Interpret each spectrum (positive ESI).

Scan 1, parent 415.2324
{"peaks": [[83.0847,13.9,"C6H11+"],[97.1013,45.1,"C7H13+"],[107.0856,29.0,"C8H11+"],[125.0964,100.0,"C8H13O+"],[135.0803,15.9,"C9H11O+"],[149.0602,62.1,"C9H9O2+"],[153.0925,14.4,"C9H13O2+"],[171.1026,34.6,"C9H15O3+"],[175.1120,15.9,"C12H15O+"],[189.1133,36.2,"C9H17O4+"],[227.1277,42.3,"C12H19O4+"],[245.0692,23.2],[413.1943,23.2],[415.2275,42.7]]}
Interpretation: Ion formula probably C21H35O8+. This scan alone may not settle the call. RT 4.8 min.

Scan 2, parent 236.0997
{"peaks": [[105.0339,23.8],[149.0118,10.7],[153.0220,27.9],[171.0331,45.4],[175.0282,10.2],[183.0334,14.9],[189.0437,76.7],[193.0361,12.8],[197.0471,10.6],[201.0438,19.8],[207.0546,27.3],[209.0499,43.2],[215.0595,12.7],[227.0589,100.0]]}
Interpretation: Not annotated. RT 4.8 min.

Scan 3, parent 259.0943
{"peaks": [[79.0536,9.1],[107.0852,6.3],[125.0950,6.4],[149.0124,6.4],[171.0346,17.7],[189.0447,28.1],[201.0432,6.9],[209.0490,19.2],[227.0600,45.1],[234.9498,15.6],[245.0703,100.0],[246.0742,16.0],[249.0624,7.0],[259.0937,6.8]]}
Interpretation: Likely metal adduct ion. RT 4.8 min.

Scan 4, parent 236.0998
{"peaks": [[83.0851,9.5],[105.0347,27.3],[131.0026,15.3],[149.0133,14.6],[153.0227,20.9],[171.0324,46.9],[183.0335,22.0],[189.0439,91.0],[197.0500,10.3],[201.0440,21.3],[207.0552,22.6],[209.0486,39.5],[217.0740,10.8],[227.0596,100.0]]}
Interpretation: Low-mass fragments fit 83.0851 C6H11+. RT 4.8 min.

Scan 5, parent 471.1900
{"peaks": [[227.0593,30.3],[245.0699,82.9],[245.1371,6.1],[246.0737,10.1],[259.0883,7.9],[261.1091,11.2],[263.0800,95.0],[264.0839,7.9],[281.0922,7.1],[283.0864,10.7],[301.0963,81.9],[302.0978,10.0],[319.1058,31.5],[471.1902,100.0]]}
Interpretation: Ranked ion formulas (unconfirmed): C21H32N2O8P+, score 0.18; C23H27N4O7+, score 0.09. RT 4.8 min.

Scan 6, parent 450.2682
{"peaks": [[97.1009,17.5,"C7H13+"],[125.0960,42.6,"C8H13O+"],[171.1011,21.9,"C9H15O3+"],[189.1128,29.7,"C9H17O4+"],[227.1279,100.0,"C12H19O4+"],[228.1315,17.6],[245.1381,59.0,"C12H21O5+"],[263.0803,18.7],[301.0959,11.2],[333.1672,11.5,"C19H25O5+"],[397.2220,17.4,"C21H33O7+"],[415.2317,24.8,"C21H35O8+"],[447.2366,23.1],[447.2673,16.1]]}
Interpretation: Ion formula probably C21H40NO9+. RT 4.9 min.

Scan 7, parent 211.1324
{"peaks": [[77.0376,7.3,"C6H5+"],[79.0533,7.1,"C6H7+"],[84.9586,13.3],[91.0534,11.7,"C7H7+"],[93.0709,5.3,"C7H9+"],[95.0488,6.0,"C6H7O+"],[105.0334,100.0,"C7H5O+"],[105.0697,7.3,"C8H9+"],[123.0804,8.0,"C8H11O+"],[141.0218,4.7],[149.0598,54.5,"C9H9O2+"],[161.0506,4.6],[177.0690,4.3],[189.0424,4.5]]}
Interpretation: C12H19O3+; most likely C12H18O3 as [M+H]+. No structure assigned. RT 4.9 min.

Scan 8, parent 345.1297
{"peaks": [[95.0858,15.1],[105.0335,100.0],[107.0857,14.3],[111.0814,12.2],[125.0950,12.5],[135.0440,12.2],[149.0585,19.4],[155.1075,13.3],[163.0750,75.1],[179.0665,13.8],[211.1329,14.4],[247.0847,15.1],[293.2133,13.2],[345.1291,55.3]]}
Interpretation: Ranked ion formulas (unconfirmed): C14H21N2O8+, score 0.23. RT 5.0 min.

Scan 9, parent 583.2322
{"peaks": [[143.0852,18.4],[201.1266,28.4],[261.1500,6.9,"C16H21O3+"],[283.1284,8.2,"C16H20NaO3+"],[343.1495,14.6,"C18H24NaO5+"],[403.1718,27.2,"C20H28NaO7+"],[404.1759,7.3],[463.1912,41.3,"C22H32NaO9+"],[464.1941,11.8],[523.2121,70.6,"C24H36NaO11+"],[524.2153,26.0],[580.3538,9.6],[581.3594,11.2],[583.2330,100.0,"precursor"]]}
Interpretation: C26H40NaO13+; most likely C26H40O13 as [M+Na]+. No structure assigned. RT 5.0 min.

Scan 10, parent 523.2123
{"peaks": [[117.0691,16.7],[143.0847,6.9],[201.1259,19.9],[261.1086,7.9,"C13H18NaO4+"],[283.1296,13.6,"C16H20NaO3+"],[343.1531,14.5,"C18H24NaO5+"],[403.1715,31.3],[404.1733,8.2],[463.1919,75.7,"C22H32NaO9+"],[464.1947,18.5],[520.2930,22.8],[520.3221,29.5],[521.3367,78.1],[523.2110,100.0,"precursor"]]}
Interpretation: C24H36NaO11+; most likely C24H36O11 as [M+Na]+. No structure assigned. This scan alone may not settle the call. RT 5.0 min.

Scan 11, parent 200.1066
{"peaks": [[106.0644,12.4,"C7H8N+"],[107.0715,10.9],[108.0434,16.0,"C6H6NO+"],[109.0516,100.0],[110.0546,6.2],[174.9799,5.2],[176.9792,7.3],[185.0819,4.6],[200.1064,27.3,"precursor"]]}
Interpretation: Tentatively 3-(4-methylanilino)phenol, Cc1ccc(Nc2cccc(O)c2)cc1 or a related isomer (C13H13NO, [M+H]+). RT 5.1 min.

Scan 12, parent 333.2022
{"peaks": [[105.0331,29.1],[121.0280,97.1],[122.0318,4.6],[149.0596,100.0,"C9H9O2+"],[150.0637,9.3],[165.0539,93.2],[166.0579,8.4],[333.2013,21.2,"precursor"]]}
Interpretation: Ion formula probably C18H30NaO4+. This ion alone may not settle the call. RT 5.1 min.

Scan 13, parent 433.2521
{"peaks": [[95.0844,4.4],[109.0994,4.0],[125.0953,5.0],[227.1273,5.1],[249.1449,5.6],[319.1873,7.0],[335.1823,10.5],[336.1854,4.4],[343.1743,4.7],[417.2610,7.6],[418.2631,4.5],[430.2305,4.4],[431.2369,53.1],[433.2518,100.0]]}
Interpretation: Ranked ion formulas (unconfirmed): C20H37N2O8+, score 0.24. RT 5.2 min.

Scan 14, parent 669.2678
{"peaks": [[169.0997,7.3],[227.1413,21.6],[335.1792,6.2],[337.1022,76.7],[338.1058,14.9],[353.0966,60.4],[354.1009,12.5],[429.1838,9.8],[489.2065,12.1,"C24H34NaO9+"],[549.2255,28.0,"C26H38NaO11+"],[550.2266,10.1],[609.2465,66.3,"C28H42NaO13+"],[610.2501,23.0],[669.2664,100.0,"precursor"]]}
Interpretation: Ion formula probably C30H46NaO15+. This scan alone may not settle the call. RT 5.2 min.

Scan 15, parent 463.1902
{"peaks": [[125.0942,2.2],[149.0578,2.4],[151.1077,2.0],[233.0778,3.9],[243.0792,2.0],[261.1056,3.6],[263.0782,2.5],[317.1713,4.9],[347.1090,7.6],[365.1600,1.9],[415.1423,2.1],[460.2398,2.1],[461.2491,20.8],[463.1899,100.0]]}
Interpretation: Ion formula probably C22H32NaO9+. This scan alone may not settle the call. RT 5.3 min.

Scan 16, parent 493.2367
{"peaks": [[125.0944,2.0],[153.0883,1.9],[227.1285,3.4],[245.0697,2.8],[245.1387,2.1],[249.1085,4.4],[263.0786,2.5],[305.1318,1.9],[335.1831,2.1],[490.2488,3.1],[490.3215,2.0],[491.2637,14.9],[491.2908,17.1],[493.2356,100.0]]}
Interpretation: Ion formula probably C24H38NaO9+. This ion alone may not settle the call. RT 5.3 min.

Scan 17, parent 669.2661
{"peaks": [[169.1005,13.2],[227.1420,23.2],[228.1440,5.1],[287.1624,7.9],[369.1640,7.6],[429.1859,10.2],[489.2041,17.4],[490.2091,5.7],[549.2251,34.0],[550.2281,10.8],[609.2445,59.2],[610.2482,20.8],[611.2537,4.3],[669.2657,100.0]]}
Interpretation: Ion formula probably C30H46NaO15+. This scan alone may not settle the call. RT 5.3 min.

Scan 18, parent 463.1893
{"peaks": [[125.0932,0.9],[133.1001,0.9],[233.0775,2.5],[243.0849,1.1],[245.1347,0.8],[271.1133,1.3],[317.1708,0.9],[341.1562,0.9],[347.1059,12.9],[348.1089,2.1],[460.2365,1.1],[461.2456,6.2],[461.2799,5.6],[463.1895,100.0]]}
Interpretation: Ion formula probably C22H32NaO9+. This scan alone may not settle the call. RT 5.3 min.

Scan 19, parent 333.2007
{"peaks": [[81.0691,10.2],[93.0706,15.6,"C7H9+"],[95.0841,9.8],[105.0322,23.7],[107.0839,11.1],[149.0588,100.0],[150.0603,10.2],[219.0513,16.3],[237.0667,15.2],[245.0680,17.2],[261.1379,9.2],[317.2016,13.7],[331.1850,23.6],[333.2007,67.0,"precursor"]]}
Interpretation: Ion formula probably C18H30NaO4+. This ion alone may not settle the call. RT 5.4 min.

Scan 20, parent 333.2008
{"peaks": [[81.0685,10.6],[93.0684,17.8],[95.0841,12.1],[105.0323,29.6],[125.0939,12.0,"C6H14NaO+"],[135.1164,11.1],[149.0590,100.0],[150.0620,12.4],[215.0628,9.5],[229.0723,10.6],[247.0835,10.4],[317.2061,9.2],[331.1861,46.7],[333.2014,69.2,"precursor"]]}
Interpretation: Ion formula probably C18H30NaO4+. This ion alone may not settle the call. RT 5.4 min.

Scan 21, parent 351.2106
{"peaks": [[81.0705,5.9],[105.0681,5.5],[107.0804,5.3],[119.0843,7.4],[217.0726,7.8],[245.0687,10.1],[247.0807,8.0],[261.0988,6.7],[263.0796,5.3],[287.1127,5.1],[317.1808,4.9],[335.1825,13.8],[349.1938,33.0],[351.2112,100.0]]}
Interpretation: Low-mass fragments fit 107.0804 C3H11N2O2+. RT 5.4 min.

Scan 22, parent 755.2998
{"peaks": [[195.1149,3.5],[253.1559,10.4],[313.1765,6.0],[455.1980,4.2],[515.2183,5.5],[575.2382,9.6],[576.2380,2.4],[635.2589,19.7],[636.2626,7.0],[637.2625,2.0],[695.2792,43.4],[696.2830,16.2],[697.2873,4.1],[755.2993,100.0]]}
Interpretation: Mass differences fit C2H4O2 to 695.2792, C6H12O6 to 575.2382. RT 5.5 min.

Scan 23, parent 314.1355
{"peaks": [[83.0840,6.5,"C6H11+"],[105.0322,34.3,"C7H5O+"],[109.0992,5.7],[125.0957,7.8,"C8H13O+"],[149.0578,100.0],[150.0620,8.8],[189.0409,8.6],[209.0448,7.0],[213.0412,11.3],[227.0566,22.6],[231.0519,28.5],[245.0677,39.2],[249.0618,10.1],[263.0769,25.6]]}
Interpretation: Ion formula probably C18H20NO4+. This scan alone may not settle the call. RT 5.6 min.

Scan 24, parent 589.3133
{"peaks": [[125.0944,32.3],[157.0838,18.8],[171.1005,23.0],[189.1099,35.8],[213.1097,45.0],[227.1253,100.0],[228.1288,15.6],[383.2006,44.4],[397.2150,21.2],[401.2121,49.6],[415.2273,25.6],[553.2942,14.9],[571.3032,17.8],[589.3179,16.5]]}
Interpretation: Mass differences fit H2O to 571.3032, 2 H2O to 553.2942. RT 5.6 min.

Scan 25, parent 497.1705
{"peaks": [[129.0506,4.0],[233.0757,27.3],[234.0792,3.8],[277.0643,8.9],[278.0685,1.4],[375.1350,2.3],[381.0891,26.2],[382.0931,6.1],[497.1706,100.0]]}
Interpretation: Ion formula probably C23H29O12+. The call may need more than this one scan. RT 5.7 min.

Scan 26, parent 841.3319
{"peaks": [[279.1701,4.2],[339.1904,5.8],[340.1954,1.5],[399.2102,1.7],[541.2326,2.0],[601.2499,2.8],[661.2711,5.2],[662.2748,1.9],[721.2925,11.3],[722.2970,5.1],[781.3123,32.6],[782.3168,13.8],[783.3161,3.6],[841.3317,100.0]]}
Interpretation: Mass differences fit C2H4O2 to 781.3123, C6H12O6 to 661.2711. RT 5.7 min.

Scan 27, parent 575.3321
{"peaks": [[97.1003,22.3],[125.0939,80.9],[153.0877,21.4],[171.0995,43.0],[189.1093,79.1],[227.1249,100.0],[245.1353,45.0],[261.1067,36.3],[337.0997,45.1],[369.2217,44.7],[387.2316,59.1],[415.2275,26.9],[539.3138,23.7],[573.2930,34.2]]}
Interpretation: Mass differences fit 2 H2O to 539.3138. Low-mass fragments fit 97.1003 C7H13+. RT 5.7 min.

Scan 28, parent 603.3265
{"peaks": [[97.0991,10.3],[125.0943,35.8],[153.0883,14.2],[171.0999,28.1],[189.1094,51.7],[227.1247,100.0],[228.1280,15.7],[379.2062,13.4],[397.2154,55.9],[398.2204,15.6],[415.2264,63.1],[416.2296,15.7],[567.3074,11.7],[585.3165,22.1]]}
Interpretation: Mass differences fit H2O to 585.3165, 2 H2O to 567.3074. RT 5.8 min.

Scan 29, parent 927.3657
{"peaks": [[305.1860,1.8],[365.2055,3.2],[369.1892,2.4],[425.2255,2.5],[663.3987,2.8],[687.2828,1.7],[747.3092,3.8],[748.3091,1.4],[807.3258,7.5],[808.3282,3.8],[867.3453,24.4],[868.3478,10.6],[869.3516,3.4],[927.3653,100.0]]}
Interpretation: Mass differences fit C2H4O2 to 867.3453, C6H12O6 to 747.3092. RT 5.8 min.

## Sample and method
Organism or sample type: Homo sapiens
MS platform: impact
Method: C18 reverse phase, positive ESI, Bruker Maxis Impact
Extract: methanol-water (1:1)
Material: feces
Clinical group: type 1 diabetes
Dataset: SEED Grants - - Fecal
Accession: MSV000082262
